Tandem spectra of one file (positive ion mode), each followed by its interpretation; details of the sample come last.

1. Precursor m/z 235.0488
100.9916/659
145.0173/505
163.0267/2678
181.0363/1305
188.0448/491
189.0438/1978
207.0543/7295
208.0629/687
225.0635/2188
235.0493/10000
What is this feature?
Likely metal adduct ion. This scan alone may not settle the call. Confidence 0.84. Elutes at 0.5 min.

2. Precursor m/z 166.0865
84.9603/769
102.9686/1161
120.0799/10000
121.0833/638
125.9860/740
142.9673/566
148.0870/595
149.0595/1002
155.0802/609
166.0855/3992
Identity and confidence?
C9H11NO2, seen as [M+H]+; assigned to Phenylalanine, NC(Cc1ccccc1)C(=O)O. This scan alone may not settle the call. Confidence 0.91. Elutes at 0.7 min.
Peak formulas, by exact mass: 120.0799 C8H10N+ phenylalanine immonium; 149.0595 C9H9O2+ (loss of NH3); 166.0855 C9H12NO2+ (precursor)
Chance of each structure for C9H11NO2 [M+H]+: 0.91 Phenylalanine, NC(Cc1ccccc1)C(=O)O; 0.09 none of these

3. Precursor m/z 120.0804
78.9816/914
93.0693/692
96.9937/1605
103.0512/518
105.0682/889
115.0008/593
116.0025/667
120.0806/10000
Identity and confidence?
Best ion formula, uncertain: C8H10N+. This scan alone may not settle the call. Elutes at 0.7 min.

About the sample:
Sample origin: Homo sapiens
Acquired on: maXis impact HD
Extract: 90% ethanol-water
Method: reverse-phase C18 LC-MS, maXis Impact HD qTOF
Material: stool (fecal swab)
Dataset: American Gut Phase 1 - Metabolomics
Tags: human, stool, fecal, metabolome
